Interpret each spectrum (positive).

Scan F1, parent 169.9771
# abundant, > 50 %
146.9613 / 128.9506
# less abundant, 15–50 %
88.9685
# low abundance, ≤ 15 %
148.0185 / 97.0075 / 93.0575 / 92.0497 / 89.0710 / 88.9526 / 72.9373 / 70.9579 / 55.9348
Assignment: Reads as inorganic or metal-containing ion. Eluted at 2.9 min.

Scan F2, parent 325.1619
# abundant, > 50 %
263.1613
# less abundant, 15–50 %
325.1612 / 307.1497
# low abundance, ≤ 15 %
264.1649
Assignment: Composition C15H26NaO6+; not identified further. This scan alone may not settle the call. Eluted at 3.0 min.
Peak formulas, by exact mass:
  325.1612 = C15H26NaO6+ precursor
  263.1613 = C14H24NaO3+ (CH2O3 lost)

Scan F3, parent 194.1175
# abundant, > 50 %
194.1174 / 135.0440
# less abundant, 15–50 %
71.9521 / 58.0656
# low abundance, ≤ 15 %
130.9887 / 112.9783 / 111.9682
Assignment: Ion C11H16NO2+, likely [M]+ of C11H16NO2; structure open. Eluted at 3.0 min.
Structure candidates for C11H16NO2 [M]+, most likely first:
  (4-carboxyphenyl)methyl-trimethylazanium, C[N+](C)(C)Cc1ccc(C(=O)O)cc1: 48%
  (3-carboxyphenyl)methyl-trimethylazanium, C[N+](C)(C)Cc1cccc(C(=O)O)c1: 3%
  other: 49%
Peak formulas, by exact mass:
  194.1174 = C11H16NO2+ precursor
  135.0440 = C8H7O2+ (C3H9N lost)
  58.0656 = C3H8N+ (C8H8O2 lost)

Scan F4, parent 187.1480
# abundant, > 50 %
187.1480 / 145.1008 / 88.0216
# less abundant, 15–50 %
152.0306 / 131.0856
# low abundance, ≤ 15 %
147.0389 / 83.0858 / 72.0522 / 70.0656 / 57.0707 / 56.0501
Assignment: Composition C14H19+; not identified further. This scan alone may not settle the call. Eluted at 3.0 min.
Peak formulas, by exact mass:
  187.1480 = C14H19+ precursor
  145.1008 = C11H13+ (C3H6 lost)
  131.0856 = C10H11+ (C4H8 lost)
  83.0858 = C6H11+ (C8H8 lost)
  57.0707 = C4H9+ (C10H10 lost)

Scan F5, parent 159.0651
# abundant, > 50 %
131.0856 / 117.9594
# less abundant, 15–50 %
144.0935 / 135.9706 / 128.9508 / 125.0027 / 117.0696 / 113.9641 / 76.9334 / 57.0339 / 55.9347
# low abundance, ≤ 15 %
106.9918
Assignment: Ion formula probably C7H11O4+. This scan alone may not settle the call. Eluted at 3.0 min.

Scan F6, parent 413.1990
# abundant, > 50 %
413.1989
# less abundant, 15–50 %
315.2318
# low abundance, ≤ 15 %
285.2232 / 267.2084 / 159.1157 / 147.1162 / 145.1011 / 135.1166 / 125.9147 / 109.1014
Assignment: Fragments with one fitting formula: 147.1162 C11H15+, 145.1011 C11H13+, 135.1166 C10H15+, 109.1014 C8H13+. Formula candidates: C21H33O6S+, score 0.24. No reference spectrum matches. Eluted at 3.0 min.

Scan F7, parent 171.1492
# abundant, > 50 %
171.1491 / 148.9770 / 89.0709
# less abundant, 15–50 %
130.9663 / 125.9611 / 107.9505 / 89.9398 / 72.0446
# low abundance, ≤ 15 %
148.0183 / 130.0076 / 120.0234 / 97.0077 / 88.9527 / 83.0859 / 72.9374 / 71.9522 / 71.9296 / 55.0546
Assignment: Ion formula probably C9H19N2O+. Much of the strong signal is not assigned to this ion. Eluted at 3.1 min.

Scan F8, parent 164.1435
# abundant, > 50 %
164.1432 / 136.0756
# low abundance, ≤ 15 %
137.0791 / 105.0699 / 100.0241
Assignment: Composition C11H18N+; not identified further. Eluted at 3.1 min.

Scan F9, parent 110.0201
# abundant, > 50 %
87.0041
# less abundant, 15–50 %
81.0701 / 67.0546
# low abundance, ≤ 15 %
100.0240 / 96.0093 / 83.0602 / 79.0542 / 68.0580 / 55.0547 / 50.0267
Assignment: Reads as magnesium adduct ion (MgC2H4N3O+). This scan alone may not settle the call. Eluted at 3.1 min.

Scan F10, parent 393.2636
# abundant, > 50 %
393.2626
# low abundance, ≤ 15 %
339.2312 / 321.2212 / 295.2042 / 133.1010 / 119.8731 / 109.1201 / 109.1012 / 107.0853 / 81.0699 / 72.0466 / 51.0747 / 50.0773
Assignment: Ion formula probably C23H37O5+. Eluted at 3.1 min.
Structure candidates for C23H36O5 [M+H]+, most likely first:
  6alpha-malonyloxymanoyl oxide, C=CC1(C)CCC2C(C)(CC(OC(=O)CC(=O)O)C3C(C)(C)CCCC32C)O1: 13%
  CCCC1(C(O)CC=CC2C(O)CC(=O)C2CC=CCCCC(=O)O)CCC1: 5%
  CC12CCC(O)CC1CCC1C2CCC2(C)C1CCC21OCOC12COCO2: 3%
  other: 79%
Peak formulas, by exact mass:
  393.2626 = C23H37O5+ precursor
  339.2312 = C23H31O2+ (3 H2O lost)
  321.2212 = C23H29O+ (H8O4 lost)
  133.1010 = C10H13+
  109.1012 = C8H13+
  107.0853 = C8H11+
  81.0699 = C6H9+

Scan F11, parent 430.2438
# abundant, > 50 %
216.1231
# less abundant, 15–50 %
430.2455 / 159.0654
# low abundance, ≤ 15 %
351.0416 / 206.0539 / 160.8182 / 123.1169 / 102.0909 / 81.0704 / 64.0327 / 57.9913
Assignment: Likely COC(=O)CCC(=O)OCCN1C(C)(C)CC(OC(=O)CCC(=O)OC)CC1(C)C (C21H35NO8, [M+H]+). Eluted at 3.1 min.
Structure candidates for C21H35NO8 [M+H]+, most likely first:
  COC(=O)CCC(=O)OCCN1C(C)(C)CC(OC(=O)CCC(=O)OC)CC1(C)C: 75%
  other: 25%
Peak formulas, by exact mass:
  430.2455 = C21H36NO8+ precursor
  216.1231 = C10H18NO4+
  159.0654 = C7H11O4+ (piece *CCOC(=O)CCC(=O)OC)
  123.1169 = C9H15+
  102.0909 = C5H12NO+
  81.0704 = C6H9+

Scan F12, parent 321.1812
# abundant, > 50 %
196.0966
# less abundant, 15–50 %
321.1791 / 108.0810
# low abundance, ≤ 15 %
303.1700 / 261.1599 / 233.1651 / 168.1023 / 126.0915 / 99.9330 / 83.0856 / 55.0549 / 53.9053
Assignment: Ion formula probably C17H25N2O4+. Eluted at 3.2 min.
Peak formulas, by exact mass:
  321.1791 = C17H25N2O4+ precursor
  303.1700 = C17H23N2O3+ (H2O lost)
  261.1599 = C15H21N2O2+ (C2H4O2 lost)
  233.1651 = C14H21N2O+ (C3H4O3 lost)
  196.0966 = C10H14NO3+ (C7H11NO lost)
  168.1023 = C9H14NO2+ (C8H11NO2 lost)
  126.0915 = C7H12NO+ (C10H13NO3 lost)
  108.0810 = C7H10N+
  83.0856 = C6H11+
  55.0549 = C4H7+

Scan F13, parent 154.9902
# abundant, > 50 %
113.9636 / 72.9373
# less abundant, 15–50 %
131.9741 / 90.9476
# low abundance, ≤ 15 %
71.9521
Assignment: Reads as inorganic or metal-containing ion. Eluted at 3.2 min.

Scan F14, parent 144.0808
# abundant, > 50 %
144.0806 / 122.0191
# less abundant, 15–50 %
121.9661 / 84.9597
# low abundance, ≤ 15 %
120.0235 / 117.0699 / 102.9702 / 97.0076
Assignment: Composition C10H10N+; not identified further. This ion alone may not settle the call. Much of the strong signal is not assigned to this ion. Eluted at 3.2 min.

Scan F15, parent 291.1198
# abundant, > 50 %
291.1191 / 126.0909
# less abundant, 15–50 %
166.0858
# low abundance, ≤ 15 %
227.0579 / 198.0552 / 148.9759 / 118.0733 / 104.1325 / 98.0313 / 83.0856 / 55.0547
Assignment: Ion formula probably C14H20NaO5+. This scan alone may not settle the call. Eluted at 3.3 min.

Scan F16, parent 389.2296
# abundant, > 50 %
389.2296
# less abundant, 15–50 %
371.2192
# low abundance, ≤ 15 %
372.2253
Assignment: Ion C21H34NaO5+, likely [M+Na]+ of C21H34O5; structure open. Eluted at 3.3 min.
Structure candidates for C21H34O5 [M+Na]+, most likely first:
  Arbaprostil, CCCCCC(C)(O)C=CC1C(O)CC(=O)C1CC=CCCCC(=O)O: 44%
  15(R)-15-methyl Prostaglandin D2, CCCCCC(C)(O)C=CC1C(=O)CC(O)C1CC=CCCCC(=O)O: 7%
  CCCCC(C)C(O)C=CC1C(O)CC(=O)C1CC=CCCCC(=O)O: 6%
  other: 43%
Peak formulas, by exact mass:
  389.2296 = C21H34NaO5+ precursor
  371.2192 = C21H32NaO4+ (H2O lost)

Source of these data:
Source: Rattus
Instrument: Q Exactive
Preparation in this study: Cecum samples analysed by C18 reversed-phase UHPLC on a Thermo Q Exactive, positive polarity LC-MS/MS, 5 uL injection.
Material: cecum
Method: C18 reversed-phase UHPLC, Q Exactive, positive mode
Dataset: SEED - Rat Cecum
